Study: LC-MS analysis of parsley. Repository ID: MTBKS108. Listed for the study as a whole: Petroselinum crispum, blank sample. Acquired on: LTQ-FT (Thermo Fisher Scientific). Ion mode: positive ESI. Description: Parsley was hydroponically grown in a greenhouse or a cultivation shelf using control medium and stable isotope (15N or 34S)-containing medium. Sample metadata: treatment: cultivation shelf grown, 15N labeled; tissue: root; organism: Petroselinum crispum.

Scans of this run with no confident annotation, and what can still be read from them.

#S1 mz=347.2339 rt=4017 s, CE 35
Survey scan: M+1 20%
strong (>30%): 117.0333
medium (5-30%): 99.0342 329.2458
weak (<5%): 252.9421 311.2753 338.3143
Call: Candidate ion formulas, none certain: C18H36O4P+ (41% of fragment height); C20H31N2O3+ (41% of fragment height). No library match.

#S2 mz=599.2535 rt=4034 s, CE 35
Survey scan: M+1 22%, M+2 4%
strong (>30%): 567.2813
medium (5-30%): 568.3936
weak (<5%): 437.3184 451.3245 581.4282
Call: Formula: undetermined. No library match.

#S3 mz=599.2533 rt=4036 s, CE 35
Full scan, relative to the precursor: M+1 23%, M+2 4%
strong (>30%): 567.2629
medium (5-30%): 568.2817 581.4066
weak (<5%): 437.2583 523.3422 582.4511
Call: Candidate ion formulas, none certain: C31H45KO7P+ (72% of fragment height). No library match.

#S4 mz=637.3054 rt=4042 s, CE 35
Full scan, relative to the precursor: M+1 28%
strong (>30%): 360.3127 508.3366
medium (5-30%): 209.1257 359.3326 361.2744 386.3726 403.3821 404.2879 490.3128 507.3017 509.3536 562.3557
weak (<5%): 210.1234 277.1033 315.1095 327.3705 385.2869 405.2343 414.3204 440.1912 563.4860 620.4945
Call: Candidate ion formulas, none certain: C24H54N4O9PS2+ (90% of fragment height). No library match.

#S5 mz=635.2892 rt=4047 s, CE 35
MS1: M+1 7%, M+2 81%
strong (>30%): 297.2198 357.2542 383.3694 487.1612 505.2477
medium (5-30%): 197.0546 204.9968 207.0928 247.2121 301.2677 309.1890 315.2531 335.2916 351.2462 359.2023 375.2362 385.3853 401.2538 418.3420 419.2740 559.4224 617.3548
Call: Candidate ion formulas, none certain: C27H53KN2O8PS+ (89% of fragment height). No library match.

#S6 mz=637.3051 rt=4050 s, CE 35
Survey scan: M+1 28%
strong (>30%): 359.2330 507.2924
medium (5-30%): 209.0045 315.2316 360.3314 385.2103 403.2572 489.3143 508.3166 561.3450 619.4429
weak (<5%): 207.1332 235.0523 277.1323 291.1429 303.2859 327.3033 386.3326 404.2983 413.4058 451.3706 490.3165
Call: Formula: undetermined. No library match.

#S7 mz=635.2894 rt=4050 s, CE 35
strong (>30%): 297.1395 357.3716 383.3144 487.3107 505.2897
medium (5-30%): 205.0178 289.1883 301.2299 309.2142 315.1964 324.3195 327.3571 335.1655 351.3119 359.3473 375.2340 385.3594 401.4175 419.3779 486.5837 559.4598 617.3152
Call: Candidate ion formulas, none certain: C27H53KN2O8PS+ (75% of fragment height). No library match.

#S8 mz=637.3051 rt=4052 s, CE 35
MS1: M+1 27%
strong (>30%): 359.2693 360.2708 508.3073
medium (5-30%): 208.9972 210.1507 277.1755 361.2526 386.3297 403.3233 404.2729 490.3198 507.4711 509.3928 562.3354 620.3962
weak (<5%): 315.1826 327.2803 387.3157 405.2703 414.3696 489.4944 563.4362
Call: Formula: undetermined. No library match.
